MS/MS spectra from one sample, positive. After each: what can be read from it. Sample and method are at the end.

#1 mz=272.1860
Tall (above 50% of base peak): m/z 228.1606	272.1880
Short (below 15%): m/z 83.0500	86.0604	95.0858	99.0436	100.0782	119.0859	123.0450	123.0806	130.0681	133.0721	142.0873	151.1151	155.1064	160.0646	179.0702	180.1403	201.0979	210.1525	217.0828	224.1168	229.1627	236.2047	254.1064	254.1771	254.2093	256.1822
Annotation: Small ions: 155.1064 C9H15O2+, 123.0806 C8H11O+, 86.0604 C4H8NO+. Formula: undetermined. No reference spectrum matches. Elutes at 182 s.

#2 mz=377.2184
Tall (above 50% of base peak): m/z 171.1030	189.1130 [C9H17O4+]
Medium (15-50%): m/z 97.1003 [C7H13+]	125.0958 [C8H13O+]
Short (below 15%): m/z 81.0682	83.0499	83.0839	97.0625	105.0339	107.0823	111.0810	119.0889	125.0477	135.0798	143.1077	149.0581	163.0758	167.0703	170.1184	172.1044	177.0833	190.1125	211.0973	224.1449	227.0580	359.2223	375.1421	375.1974
Annotation: Best ion formula, uncertain: C18H33O8+. This ion alone may not settle the call. Elutes at 179 s.

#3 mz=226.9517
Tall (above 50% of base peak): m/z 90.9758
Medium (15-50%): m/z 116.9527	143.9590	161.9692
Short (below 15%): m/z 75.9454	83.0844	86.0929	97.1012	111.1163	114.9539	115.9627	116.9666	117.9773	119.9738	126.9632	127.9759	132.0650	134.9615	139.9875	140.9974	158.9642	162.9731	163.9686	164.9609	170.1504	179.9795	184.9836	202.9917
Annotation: Likely inorganic or metal-containing ion. Elutes at 602 s.

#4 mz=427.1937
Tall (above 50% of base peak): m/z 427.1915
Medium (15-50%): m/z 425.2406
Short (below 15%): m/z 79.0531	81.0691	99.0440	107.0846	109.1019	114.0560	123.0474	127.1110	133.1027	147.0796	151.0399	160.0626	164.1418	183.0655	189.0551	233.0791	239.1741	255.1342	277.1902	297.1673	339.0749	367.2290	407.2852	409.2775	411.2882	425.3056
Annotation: Small ions: 99.0440 C5H7O2+. Formula: undetermined. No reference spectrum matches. Elutes at 197 s.

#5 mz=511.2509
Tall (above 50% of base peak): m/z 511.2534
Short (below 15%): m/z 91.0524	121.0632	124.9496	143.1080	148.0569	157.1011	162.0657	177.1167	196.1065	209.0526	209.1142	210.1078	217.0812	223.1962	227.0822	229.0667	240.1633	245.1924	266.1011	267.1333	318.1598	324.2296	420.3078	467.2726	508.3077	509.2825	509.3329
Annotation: Small ions: 157.1011 C12H13+. Formula: undetermined. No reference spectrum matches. Elutes at 222 s.

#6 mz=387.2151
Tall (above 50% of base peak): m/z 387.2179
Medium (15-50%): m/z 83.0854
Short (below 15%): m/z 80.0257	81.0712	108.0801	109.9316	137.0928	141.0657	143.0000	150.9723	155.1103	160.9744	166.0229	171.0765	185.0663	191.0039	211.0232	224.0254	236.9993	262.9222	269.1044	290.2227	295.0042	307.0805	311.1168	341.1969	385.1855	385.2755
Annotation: Small ions: 171.0765 C7H11N2O3+, 141.0657 C6H9N2O2+, 83.0854 C6H11+. Formula: undetermined. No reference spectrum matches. Elutes at 401 s.

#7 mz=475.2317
Tall (above 50% of base peak): m/z 249.1106 [C12H18NaO4+]
Medium (15-50%): m/z 89.0580
Short (below 15%): m/z 83.0490 [C5H7O+]	86.0939	87.0449 [C4H7O2+]	109.1010 [C8H13+]	113.0605 [C6H9O2+]	125.0992	126.0948	131.0881	133.0876	146.0874	166.0857	169.0902	188.0929	205.1230 [C13H17O2+]	212.1703	221.0860	221.1425	241.1392	275.0907 [C15H15O5+]	301.0923 [C13H17O8+]	439.2440	460.3242	461.2745	472.3132	473.1983	473.2519
Annotation: Best ion formula, uncertain: C24H36NaO8+. Elutes at 195 s.

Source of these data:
Species: Homo sapiens
Acquired on: maXis
Preparation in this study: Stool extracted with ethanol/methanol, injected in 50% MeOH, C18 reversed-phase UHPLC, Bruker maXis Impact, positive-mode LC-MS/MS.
This injection: extract: ethanol extraction; recent antibiotic use: <6 months; material: stool; clinical group: rotavirus vaccine non-responder
Study: CMI - UVA Fecal Metabolomics 10.11.2018
